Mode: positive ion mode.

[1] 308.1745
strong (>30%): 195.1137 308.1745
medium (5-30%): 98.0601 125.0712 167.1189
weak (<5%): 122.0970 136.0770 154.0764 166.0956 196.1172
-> C14H22N5O3+; most likely C14H21N5O3 as [M+H]+. No structure assigned. (p = 0.82). Observed at 0.5 min.
Peak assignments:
m/z 308.1745 C14H22N5O3+ precursor
m/z 195.1137 C10H15N2O2+
m/z 167.1189 C9H15N2O+
m/z 125.0712 C6H9N2O+
m/z 98.0601 C5H8NO+

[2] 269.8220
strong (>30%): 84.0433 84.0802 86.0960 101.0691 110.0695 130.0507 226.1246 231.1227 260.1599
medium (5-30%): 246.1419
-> No annotation. Observed at 0.6 min.

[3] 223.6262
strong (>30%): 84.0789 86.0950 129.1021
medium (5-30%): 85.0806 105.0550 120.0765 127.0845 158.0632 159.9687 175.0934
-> Unknown. Observed at 0.6 min.

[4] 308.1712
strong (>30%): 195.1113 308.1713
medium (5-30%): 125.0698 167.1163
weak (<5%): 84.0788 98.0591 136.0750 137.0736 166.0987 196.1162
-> C14H22N5O3+; most likely C14H21N5O3 as [M+H]+. No structure assigned. (p = 0.81). Observed at 0.6 min.
Peak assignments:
m/z 308.1713 C14H22N5O3+ precursor
m/z 195.1113 C10H15N2O2+
m/z 125.0698 C6H9N2O+
m/z 98.0591 C5H8NO+

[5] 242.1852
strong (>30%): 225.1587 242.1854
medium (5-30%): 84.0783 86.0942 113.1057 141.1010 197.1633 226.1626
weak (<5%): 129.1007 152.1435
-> C12H24N3O2+; most likely C12H23N3O2 as [M+H]+. No structure assigned. (p = 0.74). Observed at 0.6 min.
Candidates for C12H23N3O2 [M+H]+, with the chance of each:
3-(4-aminobutyl)-6-(2-methylpropyl)piperazine-2,5-dione, CC(C)CC1NC(=O)C(CCCCN)NC1=O, p=0.40
3-(4-aminobutyl)-6-[(2S)-butan-2-yl]piperazine-2,5-dione, CCC(C)C1NC(=O)C(CCCCN)NC1=O (in silico), p=0.10
other, p=0.50
Peak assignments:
m/z 242.1854 C12H24N3O2+ precursor
m/z 225.1587 C12H21N2O2+ (NH3 lost)
m/z 197.1633 C11H21N2O+ (CH3NO lost)
m/z 152.1435 C10H18N+ (C2H6N2O2 lost)
m/z 141.1010 C7H13N2O+
m/z 113.1057 C6H13N2+

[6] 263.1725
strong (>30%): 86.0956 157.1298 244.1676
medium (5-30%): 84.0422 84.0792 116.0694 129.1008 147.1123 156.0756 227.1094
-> Fragments with one fitting formula: 116.0694 C5H10NO2+, 86.0956 C5H12N+, 84.0792 C5H10N+. Observed at 0.7 min.

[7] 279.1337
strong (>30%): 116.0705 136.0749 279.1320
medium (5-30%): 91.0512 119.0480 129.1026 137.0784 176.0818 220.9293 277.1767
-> Tentatively tyrosyl-proline, NC(Cc1ccc(O)cc1)C(=O)N1CCCC1C(=O)O or a related isomer (C14H18N2O4, [M+H]+). Likely class: Carboxylic acids and derivatives. (p = 0.58). Observed at 0.7 min.
Candidates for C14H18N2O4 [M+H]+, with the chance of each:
tyrosyl-proline, NC(Cc1ccc(O)cc1)C(=O)N1CCCC1C(=O)O, p=0.43
other, p=0.57
Peak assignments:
m/z 279.1320 C14H19N2O4+ precursor
m/z 136.0749 C8H10NO+
m/z 129.1026 C6H13N2O+
m/z 119.0480 C8H7O+
m/z 116.0705 C5H10NO2+
m/z 91.0512 C2H7N2O2+

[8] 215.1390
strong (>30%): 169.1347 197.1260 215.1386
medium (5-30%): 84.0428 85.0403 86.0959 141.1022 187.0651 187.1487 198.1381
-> C10H19N2O3+; most likely C10H18N2O3 as [M+H]+. No structure assigned. (p = 0.80). Observed at 0.7 min.
Peak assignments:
m/z 215.1386 C10H19N2O3+ precursor
m/z 197.1260 C10H17N2O2+ (H2O lost)
m/z 169.1347 C9H17N2O+ (CH2O2 lost)
m/z 141.1022 C7H13N2O+ (C3H6O2 lost)
m/z 86.0959 C5H12N+
m/z 85.0403 C3H5N2O+
m/z 84.0428 C4H6NO+

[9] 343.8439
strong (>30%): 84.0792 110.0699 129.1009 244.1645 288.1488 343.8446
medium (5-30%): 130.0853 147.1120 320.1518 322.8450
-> Fragments with one fitting formula: 84.0792 C5H10N+. Observed at 0.8 min.

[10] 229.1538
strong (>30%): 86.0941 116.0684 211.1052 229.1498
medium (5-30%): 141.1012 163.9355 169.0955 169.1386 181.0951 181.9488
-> No confident match or formula. Observed at 0.8 min.

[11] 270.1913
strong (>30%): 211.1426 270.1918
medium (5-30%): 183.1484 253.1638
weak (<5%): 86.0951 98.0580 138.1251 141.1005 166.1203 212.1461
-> Tentatively cyclo(L-Leu-Arg), CC(C)CC1NC(=O)C(CCCNC(=N)N)NC1=O or a related isomer (C12H23N5O2, [M+H]+). Likely class: Carboxylic acids and derivatives. (p = 0.62). Observed at 0.8 min.
Candidates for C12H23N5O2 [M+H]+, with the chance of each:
cyclo(L-Leu-Arg), CC(C)CC1NC(=O)C(CCCNC(=N)N)NC1=O, p=0.62
CCC(C)C1NC(=O)C(CCCNC(=N)N)NC1=O (in silico), p=0.05
other, p=0.33
Peak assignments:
m/z 270.1918 C12H24N5O2+ precursor
m/z 253.1638 C12H21N4O2+ (NH3 lost)
m/z 211.1426 C11H19N2O2+ (CH5N3 lost)
m/z 183.1484 C10H19N2O+ (C2H5N3O lost)

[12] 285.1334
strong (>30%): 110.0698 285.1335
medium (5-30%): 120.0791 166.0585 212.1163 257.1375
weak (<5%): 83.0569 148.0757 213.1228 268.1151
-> Tentatively CYCLO(-HIS-PHE), O=C1NC(Cc2cnc[nH]2)C(=O)NC1Cc1ccccc1 or a related isomer (C15H16N4O2, [M+H]+). Likely class: Carboxylic acids and derivatives. (p = 0.67). Observed at 0.8 min.
Candidates, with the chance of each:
CYCLO(-HIS-PHE), O=C1NC(Cc2cnc[nH]2)C(=O)NC1Cc1ccccc1 as [M+H]+, p=0.67
Phe-his, NC(Cc1ccccc1)C(=O)NC(Cc1cnc[nH]1)C(=O)O as [M+H-H2O]+, p=0.09
other, p=0.24
Peak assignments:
m/z 285.1335 C15H17N4O2+ precursor
m/z 257.1375 C14H17N4O+ (CO lost)
m/z 212.1163 C13H14N3+ (C2H3NO2 lost)
m/z 120.0791 C8H10N+
m/z 110.0698 C5H8N3+

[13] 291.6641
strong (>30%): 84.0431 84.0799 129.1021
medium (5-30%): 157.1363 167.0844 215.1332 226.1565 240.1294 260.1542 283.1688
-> Fragments with one fitting formula: 84.0799 C5H10N+. Observed at 0.8 min.

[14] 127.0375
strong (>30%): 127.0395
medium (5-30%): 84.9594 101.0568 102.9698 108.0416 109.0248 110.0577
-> Reads as inorganic or metal-containing ion. This scan alone may not settle the call. (p = 0.74). Observed at 0.8 min.

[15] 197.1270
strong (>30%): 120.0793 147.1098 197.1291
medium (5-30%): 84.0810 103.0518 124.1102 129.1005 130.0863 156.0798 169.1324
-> Best ion formula, uncertain: C10H17N2O2+. This scan alone may not settle the call. (p = 0.89). Observed at 0.8 min.
Peak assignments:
m/z 197.1291 C10H17N2O2+ precursor
m/z 169.1324 C9H17N2O+ (CO lost)
m/z 130.0863 C6H12NO2+ (C4H5N lost)
m/z 129.1005 C6H13N2O+ (C4H4O lost)
m/z 124.1102 C8H14N+ (C2H3NO2 lost)
m/z 120.0793 C8H10N+ (C2H7NO2 lost)
m/z 84.0810 C5H10N+

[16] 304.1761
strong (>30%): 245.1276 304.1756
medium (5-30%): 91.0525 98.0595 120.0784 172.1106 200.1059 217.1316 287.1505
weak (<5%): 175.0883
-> Likely N=C(N)NCCCC1NC(=O)C(Cc2ccccc2)NC1=O or a close isomer (C15H21N5O2, [M+H]+). Likely class: Carboxylic acids and derivatives. (p = 0.72). Observed at 0.8 min.
Candidates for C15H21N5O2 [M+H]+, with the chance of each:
N=C(N)NCCCC1NC(=O)C(Cc2ccccc2)NC1=O, p=0.72
other, p=0.28
Peak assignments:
m/z 304.1756 C15H22N5O2+ precursor
m/z 287.1505 C15H19N4O2+ (NH3 lost)
m/z 245.1276 C14H17N2O2+ (CH5N3 lost)
m/z 200.1059 C13H14NO+
m/z 172.1106 C12H14N+
m/z 98.0595 C5H8NO+
m/z 91.0525 C7H7+

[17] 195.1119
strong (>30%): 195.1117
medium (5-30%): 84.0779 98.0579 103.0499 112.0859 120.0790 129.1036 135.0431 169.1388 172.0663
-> Composition C10H15N2O2+; not identified further. This scan alone may not settle the call. Observed at 0.9 min.

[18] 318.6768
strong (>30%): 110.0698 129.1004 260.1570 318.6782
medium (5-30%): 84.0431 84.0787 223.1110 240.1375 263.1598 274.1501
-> No confident match or formula. Observed at 0.9 min.

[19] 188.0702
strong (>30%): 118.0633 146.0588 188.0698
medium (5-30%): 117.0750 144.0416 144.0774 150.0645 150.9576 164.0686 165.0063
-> Composition C11H10NO2+; not identified further. Observed at 0.9 min.

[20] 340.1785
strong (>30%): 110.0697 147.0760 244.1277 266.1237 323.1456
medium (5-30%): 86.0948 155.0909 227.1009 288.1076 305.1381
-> Best ion formula, uncertain: C18H22N5O2+. This scan alone may not settle the call. Much of the strong signal is not assigned to this ion. Observed at 0.9 min.

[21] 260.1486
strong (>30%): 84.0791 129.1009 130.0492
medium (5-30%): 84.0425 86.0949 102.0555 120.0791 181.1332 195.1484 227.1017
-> Best ion formula, uncertain: C12H22NO5+. This spectrum alone may not be enough to confirm it. (p = 0.78). Observed at 0.9 min.
Peak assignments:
m/z 130.0492 C5H8NO3+
m/z 120.0791 C8H10N+
m/z 102.0555 C4H8NO2+
m/z 86.0949 C5H12N+
m/z 84.0791 C5H10N+

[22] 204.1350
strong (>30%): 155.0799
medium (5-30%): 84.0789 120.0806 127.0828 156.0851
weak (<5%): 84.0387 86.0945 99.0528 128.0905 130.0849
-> Best ion formula, uncertain: C8H18N3O3+. This spectrum alone may not be enough to confirm it. (p = 0.55). Observed at 1.0 min.
Candidates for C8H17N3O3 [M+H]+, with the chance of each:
GK dipeptide, NCCCCC(NC(=O)CN)C(=O)O, p=0.20
other, p=0.80
Peak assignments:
m/z 155.0799 C7H11N2O2+ (CH7NO lost)
m/z 130.0849 C6H12NO2+ (C2H6N2O lost)
m/z 84.0789 C5H10N+

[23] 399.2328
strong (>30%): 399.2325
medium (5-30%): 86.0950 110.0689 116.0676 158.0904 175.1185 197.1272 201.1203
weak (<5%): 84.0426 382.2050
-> Tentatively Pyroglutamylisoleucylarginine, CCC(C)C(NC(=O)C1CCC(=O)N1)C(=O)NC(CCCN=C(N)N)C(=O)O or a related isomer (C17H30N6O5, [M+H]+). This scan alone may not settle the call. (p = 0.60). Observed at 1.0 min.
Peak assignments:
m/z 399.2325 C17H31N6O5+ precursor
m/z 382.2050 C17H28N5O5+ (NH3 lost)
m/z 197.1272 C10H17N2O2+
m/z 175.1185 C6H15N4O2+
m/z 86.0950 C5H12N+

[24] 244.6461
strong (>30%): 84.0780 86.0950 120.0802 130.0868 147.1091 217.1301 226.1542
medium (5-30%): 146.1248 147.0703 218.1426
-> Unknown. Observed at 1.0 min.

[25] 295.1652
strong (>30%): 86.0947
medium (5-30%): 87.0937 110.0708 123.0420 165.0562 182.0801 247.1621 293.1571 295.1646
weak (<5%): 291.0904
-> Tentatively H-Leu-Tyr-OH, CC(C)CC(N)C(=O)NC(Cc1ccc(O)cc1)C(=O)O or a related isomer (C15H22N2O4, [M+H]+). Likely class: Carboxylic acids and derivatives. (p = 0.58). Observed at 1.0 min.
Candidates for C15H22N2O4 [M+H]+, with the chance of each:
H-Leu-Tyr-OH, CC(C)CC(N)C(=O)NC(Cc1ccc(O)cc1)C(=O)O, p=0.31
Ile-Tyr, CCC(C)C(N)C(=O)NC(Cc1ccc(O)cc1)C(=O)O, p=0.22
other, p=0.47
Peak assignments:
m/z 295.1646 C15H23N2O4+ precursor
m/z 182.0801 C9H12NO3+
m/z 86.0947 C5H12N+

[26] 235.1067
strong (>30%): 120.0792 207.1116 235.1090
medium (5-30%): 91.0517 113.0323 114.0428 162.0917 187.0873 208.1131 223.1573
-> Likely CYCLO(-PHE-SER), O=C1NC(Cc2ccccc2)C(=O)NC1CO or a close isomer (C12H14N2O3, [M+H]+). Likely class: Carboxylic acids and derivatives. (p = 0.70). Observed at 1.1 min.
Candidates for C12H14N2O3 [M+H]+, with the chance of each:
CYCLO(-PHE-SER), O=C1NC(Cc2ccccc2)C(=O)NC1CO, p=0.70
other, p=0.30
Peak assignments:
m/z 235.1090 C12H15N2O3+ precursor
m/z 207.1116 C11H15N2O2+ (CO lost)
m/z 187.0873 C11H11N2O+ (CH4O2 lost)
m/z 162.0917 C10H12NO+ (C2H3NO2 lost)
m/z 120.0792 C8H10N+

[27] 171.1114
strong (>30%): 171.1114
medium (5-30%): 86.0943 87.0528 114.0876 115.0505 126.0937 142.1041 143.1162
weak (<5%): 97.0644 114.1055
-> Composition C8H15N2O2+; not identified further. This scan alone may not settle the call. Observed at 1.1 min.

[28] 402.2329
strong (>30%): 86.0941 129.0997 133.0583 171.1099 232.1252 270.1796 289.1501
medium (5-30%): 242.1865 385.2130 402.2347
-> C17H32N5O6+; most likely C17H31N5O6 as [M+H]+. No structure assigned. (p = 0.77). Observed at 1.1 min.
Peak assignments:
m/z 402.2347 C17H32N5O6+ precursor
m/z 289.1501 C11H21N4O5+
m/z 270.1796 C13H24N3O3+
m/z 242.1865 C12H24N3O2+

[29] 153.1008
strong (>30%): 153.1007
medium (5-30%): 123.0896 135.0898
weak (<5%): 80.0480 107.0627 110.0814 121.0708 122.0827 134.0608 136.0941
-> C8H13N2O+; most likely C8H12N2O as [M+H]+. No structure assigned. Likely class: Diazines. This scan alone may not settle the call. (p = 0.92). Observed at 1.1 min.
Candidates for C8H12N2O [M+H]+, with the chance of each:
2-(3,6-dimethylpyrazin-2-yl)ethanol, Cc1cnc(C)c(CCO)n1, p=0.18
Cc1cnc(CCO)c(C)n1 (in silico), p=0.05
2-(5,6-dimethylpyrazin-2-yl)ethanol, Cc1ncc(CCO)nc1C, p=0.03
other, p=0.74
Peak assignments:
m/z 153.1007 C8H13N2O+ precursor
m/z 135.0898 C8H11N2+ (H2O lost)
m/z 80.0480 C5H6N+ (C3H7NO lost)

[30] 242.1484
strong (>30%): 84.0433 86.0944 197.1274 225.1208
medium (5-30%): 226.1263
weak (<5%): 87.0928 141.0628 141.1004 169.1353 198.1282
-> Tentatively CC(C)CC1NC(=O)C(CCC(N)=O)NC1=O or a related isomer (C11H19N3O3, [M+H]+). Likely class: Carboxylic acids and derivatives. (p = 0.61). Observed at 1.2 min.
Candidates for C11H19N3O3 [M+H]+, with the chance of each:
CC(C)CC1NC(=O)C(CCC(N)=O)NC1=O, p=0.61
3-(5-butan-2-yl-3,6-dioxopiperazin-2-yl)propanamide, CCC(C)C1NC(=O)C(CCC(N)=O)NC1=O (in silico), p=0.03
other, p=0.36
Peak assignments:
m/z 225.1208 C11H17N2O3+ (NH3 lost)
m/z 197.1274 C10H17N2O2+ (CH3NO lost)
m/z 141.1004 C7H13N2O+
m/z 84.0433 C4H6NO+

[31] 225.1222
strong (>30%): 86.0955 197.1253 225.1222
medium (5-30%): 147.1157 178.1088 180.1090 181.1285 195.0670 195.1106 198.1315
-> C11H17N2O3+; most likely C11H16N2O3 as [M+H]+. No structure assigned. This scan alone may not settle the call. (p = 0.70). Observed at 1.2 min.
Candidates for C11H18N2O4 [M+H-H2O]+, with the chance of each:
Pyroglutamylleucine, CC(C)CC(NC(=O)C1CCC(=O)N1)C(=O)O, p=0.10
other, p=0.90
Peak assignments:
m/z 225.1222 C11H17N2O3+ precursor
m/z 195.1106 C10H15N2O2+ (CH2O lost)
m/z 86.0955 C5H12N+

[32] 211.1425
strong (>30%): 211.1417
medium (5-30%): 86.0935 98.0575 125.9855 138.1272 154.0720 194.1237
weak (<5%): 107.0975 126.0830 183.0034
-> Tentatively Cyclo(proline-leucine), CC(C)CC1NC(=O)C2CCCN2C1=O or a related isomer (C11H18N2O2, [M+H]+). Observed at 1.2 min.

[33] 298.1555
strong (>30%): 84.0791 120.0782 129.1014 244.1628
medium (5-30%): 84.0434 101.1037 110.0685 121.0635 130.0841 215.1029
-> Fragments with one fitting formula: 84.0791 C5H10N+. Observed at 1.2 min.

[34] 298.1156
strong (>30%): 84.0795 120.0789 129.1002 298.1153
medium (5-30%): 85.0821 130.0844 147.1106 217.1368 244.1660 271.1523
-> Composition C14H17N3NaO3+; not identified further. Another ion of the same compound would help confirm this. Observed at 1.2 min.

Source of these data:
Organism listed for the study: Escherichia coli
Instrument: maXis 4G
Preparation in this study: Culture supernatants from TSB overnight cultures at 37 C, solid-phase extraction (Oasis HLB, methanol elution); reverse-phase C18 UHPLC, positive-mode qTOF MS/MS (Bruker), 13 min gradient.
Extract: solid-phase extraction, methanol eluate
Material: culture supernatant
Medium: tryptic soy broth
Dataset: AMG Bloom Attack
Tags: bacteria, cultures, bloom
Repository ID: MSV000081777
